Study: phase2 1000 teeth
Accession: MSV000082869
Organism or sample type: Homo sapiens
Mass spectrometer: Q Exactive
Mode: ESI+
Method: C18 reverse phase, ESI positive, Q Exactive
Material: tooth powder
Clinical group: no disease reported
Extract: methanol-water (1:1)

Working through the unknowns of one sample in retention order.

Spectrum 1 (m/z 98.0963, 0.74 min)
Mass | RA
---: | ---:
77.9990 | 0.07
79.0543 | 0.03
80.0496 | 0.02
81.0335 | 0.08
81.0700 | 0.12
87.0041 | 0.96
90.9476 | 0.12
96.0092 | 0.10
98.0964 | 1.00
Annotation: Best ion formula, uncertain: C6H12N+.

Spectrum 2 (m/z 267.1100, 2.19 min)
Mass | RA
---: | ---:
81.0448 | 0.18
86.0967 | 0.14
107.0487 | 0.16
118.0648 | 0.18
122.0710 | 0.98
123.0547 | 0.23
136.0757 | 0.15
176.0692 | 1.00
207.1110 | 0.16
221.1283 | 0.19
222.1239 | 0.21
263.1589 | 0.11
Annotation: Composition C14H16N2NaO2+; not identified further. Another ion of the same compound would help confirm this.
Peaks: 81.0448 = C4H5N2+ (loss of C10H11NaO2) | 86.0967 = C5H12N+ (loss of C9H4NNaO2) | 107.0487 = C7H7O+ (loss of C7H9N2NaO) | 118.0648 = C8H8N+ (loss of C6H8NNaO2) | 123.0547 = C6H7N2O+ (loss of C8H9NaO) | 136.0757 = C8H10NO+ (loss of C6H6NNaO)

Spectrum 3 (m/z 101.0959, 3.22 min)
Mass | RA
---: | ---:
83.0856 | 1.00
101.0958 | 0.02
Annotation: Ion C6H13O+, likely [M+H]+ of C6H12O; structure open. This scan alone may not settle the call.
Peaks: 83.0856 = C6H11+ (loss of H2O) | 101.0958 = C6H13O+ (precursor)
Ranked candidates for C6H12O [M+H]+: 2-propylcyclopropan-1-ol, CCCC1CC1O 8% | 1,2-dimethylcyclobutan-1-ol, CC1CCC1(C)O 5% | 1,2,2-trimethylcyclopropan-1-ol, CC1(C)CC1(C)O 4% | other 83%

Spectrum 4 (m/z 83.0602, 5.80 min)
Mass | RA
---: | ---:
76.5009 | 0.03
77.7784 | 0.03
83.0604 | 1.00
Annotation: Best ion formula, uncertain: C4H7N2+. Another ion of the same compound would help confirm this.

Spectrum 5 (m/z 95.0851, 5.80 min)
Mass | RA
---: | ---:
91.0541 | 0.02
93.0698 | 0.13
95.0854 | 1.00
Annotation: Composition C7H11+; not identified further.
